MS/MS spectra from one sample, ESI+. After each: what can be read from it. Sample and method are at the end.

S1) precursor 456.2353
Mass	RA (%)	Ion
456.235	100.0	C24H35NNaO6+ (precursor)
438.223	14.0	C24H33NNaO5+
420.215	4.4
415.274	4.4
414.269	16.4
412.208	3.6	C22H31NNaO5+
288.934	2.3
262.209	2.3
217.265	2.0
210.037	13.2	C7H9NNaO5+
202.253	2.1
Annotation?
Tentative composition C24H35NNaO6+. Another ion of the same compound would help confirm this. Confidence 0.69. Retention 320 s.

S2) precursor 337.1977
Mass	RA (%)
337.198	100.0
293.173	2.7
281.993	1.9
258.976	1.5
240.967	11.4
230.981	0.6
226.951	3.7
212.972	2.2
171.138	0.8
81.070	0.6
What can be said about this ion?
By mass alone: 171.138 C10H19O2+, 81.070 C6H9+. No formula scored well. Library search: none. Retention 314 s.

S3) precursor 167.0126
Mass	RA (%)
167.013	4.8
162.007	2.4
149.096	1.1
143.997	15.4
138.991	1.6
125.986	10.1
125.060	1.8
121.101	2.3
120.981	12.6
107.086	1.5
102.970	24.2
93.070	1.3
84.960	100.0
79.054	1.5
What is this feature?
Reads as inorganic or metal-containing ion. Confidence 0.80. Retention 320 s.

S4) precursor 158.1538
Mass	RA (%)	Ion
158.154	100.0	C9H20NO+ (precursor)
153.955	3.9
146.961	3.8
128.950	4.5
125.003	9.8
116.107	7.7	C6H14NO+
112.076	5.2
102.091	26.1	C5H12NO+
97.065	7.4
95.085	6.4	C7H11+
90.977	13.9
72.081	8.3	C4H10N+
70.065	3.3	C4H8N+
69.070	4.3	C5H9+
59.069	3.5
58.065	9.7	C3H8N+
57.070	6.4	C4H9+
55.935	6.0
Identity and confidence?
Tentative composition C9H20NO+. Confidence 0.84. Retention 314 s.

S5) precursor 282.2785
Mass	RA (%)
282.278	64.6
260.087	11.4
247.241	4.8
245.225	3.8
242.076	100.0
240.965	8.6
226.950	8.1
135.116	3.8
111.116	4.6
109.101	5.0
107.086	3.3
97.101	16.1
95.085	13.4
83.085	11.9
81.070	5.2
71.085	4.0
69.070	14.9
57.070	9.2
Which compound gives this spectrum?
The ion is C18H36NO+. Retention 317 s.

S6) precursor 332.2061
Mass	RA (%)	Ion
314.175	18.8
313.214	20.2
304.190	56.5
291.063	18.5
188.055	91.9	C7H10NO5+
170.044	28.4	C7H8NO4+
163.148	100.0	C12H19+
152.034	37.7	C7H6NO3+
149.132	20.0	C11H17+
147.117	20.3	C11H15+
141.054	18.8	C7H9O3+
135.117	25.3	C10H15+
123.044	18.3	C7H7O2+
113.060	18.6	C6H9O2+
109.101	36.3	C8H13+
107.085	33.0	C8H11+
95.049	22.9	C6H7O+
81.070	20.1	C6H9+
What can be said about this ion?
Tentative composition C16H30NO6+. A better scan would help confirm this. Confidence 0.80. Retention 313 s.

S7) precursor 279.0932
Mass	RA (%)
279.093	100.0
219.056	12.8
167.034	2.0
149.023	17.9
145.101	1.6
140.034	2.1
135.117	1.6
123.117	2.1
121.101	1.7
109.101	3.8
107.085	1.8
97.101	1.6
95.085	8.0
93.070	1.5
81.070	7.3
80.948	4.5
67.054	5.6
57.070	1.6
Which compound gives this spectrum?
Tentative composition C18H16OP+. Retention 318 s.

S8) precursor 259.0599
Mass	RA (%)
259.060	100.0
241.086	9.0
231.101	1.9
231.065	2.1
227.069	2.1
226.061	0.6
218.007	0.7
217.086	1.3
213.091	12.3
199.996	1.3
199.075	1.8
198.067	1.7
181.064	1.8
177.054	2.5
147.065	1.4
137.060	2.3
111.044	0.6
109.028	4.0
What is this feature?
Tentative composition C14H11O5+. Retention 314 s.

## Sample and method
Mass spectrometer: Q Exactive
Sample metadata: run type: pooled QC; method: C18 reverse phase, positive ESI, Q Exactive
Study: Chemical and Genetic Fungal Diversity
Repository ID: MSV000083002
